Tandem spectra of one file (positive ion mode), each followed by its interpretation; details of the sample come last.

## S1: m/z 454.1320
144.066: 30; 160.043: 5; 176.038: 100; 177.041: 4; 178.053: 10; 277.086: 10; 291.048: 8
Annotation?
Ranked ion formulas (unconfirmed): C24H24NO6S+ (87% of fragment height). If right, neutral C24H23NO6S, [M+H]+. Under C24H24NO6S+: fragment formulas: 176.038 C6H10NO3S+, 144.066 C6H10NO3+. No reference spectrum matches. Retention time: 5.0 min.

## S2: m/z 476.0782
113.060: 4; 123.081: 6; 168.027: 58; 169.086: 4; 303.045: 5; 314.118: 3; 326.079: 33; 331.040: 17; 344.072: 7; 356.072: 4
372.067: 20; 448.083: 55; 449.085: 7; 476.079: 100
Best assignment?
Neutral losses: CO to 448.083. Low-mass fragments fit 169.086 C9H13O3+, 123.081 C8H11O+, 113.060 C6H9O2+. Ranked ion formulas (unconfirmed): C23H19NNaO7S+ (90% of fragment height). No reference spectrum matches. Retention time: 4.8 min.

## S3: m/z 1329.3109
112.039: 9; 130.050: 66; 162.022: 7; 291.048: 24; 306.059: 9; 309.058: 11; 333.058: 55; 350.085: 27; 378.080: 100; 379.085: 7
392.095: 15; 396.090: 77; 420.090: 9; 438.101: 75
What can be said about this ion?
Low-mass fragments fit 130.050 C5H8NO3+, 112.039 C5H6NO2+. No confident formula. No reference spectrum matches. Retention time: 5.0 min.

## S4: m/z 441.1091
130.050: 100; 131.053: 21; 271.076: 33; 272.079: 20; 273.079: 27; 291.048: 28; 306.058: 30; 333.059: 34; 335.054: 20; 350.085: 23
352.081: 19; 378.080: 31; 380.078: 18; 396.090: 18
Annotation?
Low-mass fragments fit 130.050 C5H8NO3+. No confident formula. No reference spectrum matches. Retention time: 5.0 min.

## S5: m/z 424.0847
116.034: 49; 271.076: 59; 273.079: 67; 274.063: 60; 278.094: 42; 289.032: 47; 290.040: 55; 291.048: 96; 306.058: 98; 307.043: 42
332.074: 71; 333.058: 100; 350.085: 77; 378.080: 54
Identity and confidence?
Neutral losses: CH2O2 to 378.080, C2H2O3 to 350.085. Ranked ion formulas (unconfirmed): C14H22N3O8S2+ (100% of fragment height); C22H18NO6S+ (100% of fragment height). If right, neutral C14H21N3O8S2, [M+H]+. Under C14H22N3O8S2+: fragment formulas: 350.085 C12H20N3O5S2+, 333.058 C12H17N2O5S2+, 306.058 C10H16N3O4S2+, 291.048 C10H15N2O4S2+. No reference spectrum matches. Retention time: 5.0 min.

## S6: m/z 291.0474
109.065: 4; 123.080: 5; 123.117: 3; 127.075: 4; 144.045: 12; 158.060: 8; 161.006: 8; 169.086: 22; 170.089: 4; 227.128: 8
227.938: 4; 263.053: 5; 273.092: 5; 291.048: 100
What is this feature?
Neutral losses: CO to 263.053. Low-mass fragments fit 123.080 C8H11O+, 109.065 C7H9O+. Ranked ion formulas (unconfirmed): C10H15N2O4S2+ (67% of fragment height). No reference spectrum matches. Retention time: 4.9 min.

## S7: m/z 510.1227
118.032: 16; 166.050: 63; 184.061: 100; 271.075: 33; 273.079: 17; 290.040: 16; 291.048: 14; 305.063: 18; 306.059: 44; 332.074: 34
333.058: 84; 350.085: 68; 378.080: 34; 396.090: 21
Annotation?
Neutral losses: C5H8O4 to 378.080. Ranked ion formulas (unconfirmed): C26H24NO8S+ (100% of fragment height). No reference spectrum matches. Retention time: 4.9 min.

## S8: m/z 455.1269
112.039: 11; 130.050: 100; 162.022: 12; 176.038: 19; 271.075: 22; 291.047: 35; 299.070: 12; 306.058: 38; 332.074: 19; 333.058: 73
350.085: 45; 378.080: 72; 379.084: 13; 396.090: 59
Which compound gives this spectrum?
Tentative composition C23H23N2O6S+. Another ion of the same compound would help confirm this. Confidence 0.81. Retention time: 5.0 min.

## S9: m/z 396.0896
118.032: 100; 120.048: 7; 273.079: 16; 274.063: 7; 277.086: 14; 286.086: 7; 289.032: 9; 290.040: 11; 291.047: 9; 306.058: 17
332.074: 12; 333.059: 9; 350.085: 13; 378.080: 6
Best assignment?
Neutral losses: CH2O2 to 350.085, CH2O2 + H2O to 332.074. Tentative composition C21H18NO5S+. This scan alone may not settle the call. Confidence 0.75. Retention time: 4.9 min.

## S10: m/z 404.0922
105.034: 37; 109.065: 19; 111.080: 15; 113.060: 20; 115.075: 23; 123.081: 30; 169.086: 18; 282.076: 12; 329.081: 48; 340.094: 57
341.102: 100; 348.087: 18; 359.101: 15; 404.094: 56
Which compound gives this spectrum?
Low-mass fragments fit 169.086 C9H13O3+, 123.081 C8H11O+, 115.075 C6H11O2+, 113.060 C6H9O2+, 111.080 C7H11O+, 109.065 C7H9O+. No confident formula. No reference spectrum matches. Retention time: 5.0 min.

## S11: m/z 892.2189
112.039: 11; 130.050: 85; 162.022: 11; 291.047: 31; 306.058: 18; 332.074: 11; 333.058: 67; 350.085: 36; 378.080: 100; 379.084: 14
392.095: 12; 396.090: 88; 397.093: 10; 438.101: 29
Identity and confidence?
Tentative composition C46H42N3O12S2+. Another ion of the same compound would help confirm this. Confidence 0.74. Retention time: 5.0 min.

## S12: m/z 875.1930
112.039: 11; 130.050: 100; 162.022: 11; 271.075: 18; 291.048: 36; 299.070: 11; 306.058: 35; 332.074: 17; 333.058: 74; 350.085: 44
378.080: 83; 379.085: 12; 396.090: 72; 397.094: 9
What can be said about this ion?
Low-mass fragments fit 130.050 C5H8NO3+, 112.039 C5H6NO2+. No confident formula. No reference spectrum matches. Retention time: 5.0 min.

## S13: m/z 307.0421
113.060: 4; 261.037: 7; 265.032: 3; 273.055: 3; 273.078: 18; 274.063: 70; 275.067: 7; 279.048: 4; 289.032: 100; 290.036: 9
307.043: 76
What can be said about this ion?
Neutral losses: H2O to 289.032. Ranked ion formulas (unconfirmed): C18H11O3S+ (71% of fragment height). Under C18H11O3S+: assigned ions: 279.048 C17H11O2S+, 261.037 C17H9OS+. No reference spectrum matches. Retention time: 5.0 min.

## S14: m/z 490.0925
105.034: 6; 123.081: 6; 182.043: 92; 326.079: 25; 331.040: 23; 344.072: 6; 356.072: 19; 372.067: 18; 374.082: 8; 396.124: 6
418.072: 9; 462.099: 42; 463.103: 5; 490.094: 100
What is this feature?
Neutral losses: CO to 462.099. Low-mass fragments fit 123.081 C8H11O+. No confident formula. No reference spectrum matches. Retention time: 4.9 min.

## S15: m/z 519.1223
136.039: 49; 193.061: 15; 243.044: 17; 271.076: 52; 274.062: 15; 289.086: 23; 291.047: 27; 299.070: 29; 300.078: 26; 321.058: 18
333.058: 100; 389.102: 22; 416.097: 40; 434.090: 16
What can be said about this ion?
Ranked ion formulas (unconfirmed): C27H23N2O7S+ (94% of fragment height). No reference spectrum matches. Retention time: 5.0 min.

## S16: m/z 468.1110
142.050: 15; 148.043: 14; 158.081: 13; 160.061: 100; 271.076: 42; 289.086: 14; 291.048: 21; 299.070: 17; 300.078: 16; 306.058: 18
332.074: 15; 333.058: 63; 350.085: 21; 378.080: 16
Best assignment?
Neutral losses: C6H10O5 to 306.058. Ranked ion formulas (unconfirmed): C24H22NO7S+ (97% of fragment height); C16H26N3O9S2+ (100% of fragment height). If right, neutral C24H21NO7S, [M+H]+. Under C24H22NO7S+: fragments: 350.085 C20H16NO3S+, 333.058 C20H13O3S+, 306.058 C18H12NO2S+, 291.048 C18H11O2S+, 271.076 C19H11O2+, 160.061 C6H10NO4+. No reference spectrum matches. Retention time: 5.0 min.

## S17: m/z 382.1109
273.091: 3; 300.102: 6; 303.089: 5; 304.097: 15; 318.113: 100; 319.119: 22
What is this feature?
Tentative composition C21H20NO4S+. Confidence 0.51. Retention time: 5.0 min.

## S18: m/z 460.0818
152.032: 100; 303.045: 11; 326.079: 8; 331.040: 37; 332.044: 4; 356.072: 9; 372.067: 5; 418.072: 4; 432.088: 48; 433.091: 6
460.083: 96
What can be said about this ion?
Neutral losses: CO to 432.088, C5H7NO3 to 331.040. Tentative composition C23H19NNaO6S+. Another ion of the same compound would help confirm this. Confidence 0.81. Retention time: 5.0 min.

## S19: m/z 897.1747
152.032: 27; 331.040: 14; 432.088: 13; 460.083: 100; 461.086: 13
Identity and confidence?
C46H38N2NaO12S2+; most likely C23H19NO6S as [2M+Na]+. No structure assigned. Another ion of the same compound would help confirm this. Confidence 0.72. Retention time: 5.0 min.

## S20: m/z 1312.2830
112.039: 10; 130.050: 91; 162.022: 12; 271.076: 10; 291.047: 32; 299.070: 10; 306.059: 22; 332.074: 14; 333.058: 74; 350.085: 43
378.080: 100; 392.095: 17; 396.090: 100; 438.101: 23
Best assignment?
Low-mass fragments fit 130.050 C5H8NO3+, 112.039 C5H6NO2+. No confident formula. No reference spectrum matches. Retention time: 5.0 min.

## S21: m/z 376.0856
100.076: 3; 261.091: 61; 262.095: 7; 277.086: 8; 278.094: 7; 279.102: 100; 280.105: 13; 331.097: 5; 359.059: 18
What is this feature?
Neutral losses: NH3 to 359.059. Ranked ion formulas (unconfirmed): C16H20ClN3NaO2S+ (91% of fragment height). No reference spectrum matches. Retention time: 4.8 min.

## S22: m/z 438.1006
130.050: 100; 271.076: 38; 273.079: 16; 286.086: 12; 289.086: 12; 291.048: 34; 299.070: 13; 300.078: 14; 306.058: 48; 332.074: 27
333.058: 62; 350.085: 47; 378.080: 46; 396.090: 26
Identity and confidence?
Neutral losses: C2H2O to 396.090, C2H4O2 to 378.080, C5H8O4 to 306.058. Assigned ions: 378.080 C21H16NO4S+, 350.085 C20H16NO3S+, 333.058 C20H13O3S+, 306.058 C18H12NO2S+, 271.076 C19H11O2+, 130.050 C5H8NO3+. C23H20NO6S+; most likely C23H19NO6S as [M+H]+. No structure assigned. Likely class: Carboxylic acids and derivatives. Confidence 0.82. Retention time: 5.1 min.

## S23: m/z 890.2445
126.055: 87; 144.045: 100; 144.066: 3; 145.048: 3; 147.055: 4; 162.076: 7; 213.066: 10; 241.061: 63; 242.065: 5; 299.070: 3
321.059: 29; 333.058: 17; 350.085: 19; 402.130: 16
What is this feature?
Low-mass fragments fit 162.076 C6H12NO4+, 126.055 C6H8NO2+. No confident formula. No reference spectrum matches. Retention time: 4.8 min.

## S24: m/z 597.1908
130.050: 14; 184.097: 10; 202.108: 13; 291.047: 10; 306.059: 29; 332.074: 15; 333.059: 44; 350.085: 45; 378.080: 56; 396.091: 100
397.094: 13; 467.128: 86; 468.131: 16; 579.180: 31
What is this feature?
Neutral losses: H2O to 579.180. Low-mass fragments fit 130.050 C5H8NO3+. Ranked ion formulas (unconfirmed): C30H33N2O9S+ (96% of fragment height). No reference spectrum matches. Retention time: 4.8 min.

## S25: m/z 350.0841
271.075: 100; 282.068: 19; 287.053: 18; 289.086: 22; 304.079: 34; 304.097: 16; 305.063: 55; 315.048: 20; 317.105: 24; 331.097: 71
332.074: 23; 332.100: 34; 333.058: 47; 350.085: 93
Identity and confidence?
Neutral losses: NH3 to 333.058, H2O to 332.074, CH3NO to 305.063, CH2O2 to 304.079. Fragment formulas: 305.063 C19H13O2S+, 271.075 C19H11O2+. C20H16NO3S+; most likely C20H15NO3S as [M+H]+. No structure assigned. Confidence 0.77. Retention time: 5.0 min.

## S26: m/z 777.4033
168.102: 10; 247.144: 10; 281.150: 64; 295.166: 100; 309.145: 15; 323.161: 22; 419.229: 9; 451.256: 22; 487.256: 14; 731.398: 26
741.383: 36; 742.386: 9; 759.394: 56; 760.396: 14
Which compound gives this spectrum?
Neutral losses: H2O to 759.394, 2 H2O to 741.383, CH2O2 to 731.398. Fragments: 759.394 C39H60NaO13+, 731.398 C38H60NaO12+, 419.229 C20H35O9+. Tentative composition C39H62NaO14+. Retention time: 4.8 min.

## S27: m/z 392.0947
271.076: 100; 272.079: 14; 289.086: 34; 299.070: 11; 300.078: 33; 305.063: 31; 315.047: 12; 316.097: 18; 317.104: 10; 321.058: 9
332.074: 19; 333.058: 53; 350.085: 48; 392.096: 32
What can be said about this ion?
Neutral losses: C2H2O to 350.085, C2H4O2 to 332.074. Ranked ion formulas (unconfirmed): C22H18NO4S+ (89% of fragment height); C14H22N3O6S2+ (89% of fragment height). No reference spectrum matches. Retention time: 5.0 min.

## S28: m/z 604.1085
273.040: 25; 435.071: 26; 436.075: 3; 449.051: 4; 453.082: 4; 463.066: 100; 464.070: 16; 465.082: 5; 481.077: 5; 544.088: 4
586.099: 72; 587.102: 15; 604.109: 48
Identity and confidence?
Neutral losses: H2O to 586.099. Fragments: 586.099 C30H20NO12+, 463.066 C24H15O10+, 435.071 C23H15O9+. C30H22NO13+; most likely C30H21NO13 as [M+H]+. No structure assigned. Confidence 0.86. Retention time: 4.9 min.

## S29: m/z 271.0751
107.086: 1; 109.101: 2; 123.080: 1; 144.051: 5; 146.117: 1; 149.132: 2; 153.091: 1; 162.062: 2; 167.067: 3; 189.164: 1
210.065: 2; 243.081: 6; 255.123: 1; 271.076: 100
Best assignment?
Neutral losses: CO to 243.081. Tentative composition C19H11O2+. May be an in-source fragment. Retention time: 5.0 min.

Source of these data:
Source: Streptomyces sp.
Mass spectrometer: Q Exactive
Extract: methanol
Method: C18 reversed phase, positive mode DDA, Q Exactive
Time: 14 days
Medium: ISP-2 agar
Material: culture extract
Data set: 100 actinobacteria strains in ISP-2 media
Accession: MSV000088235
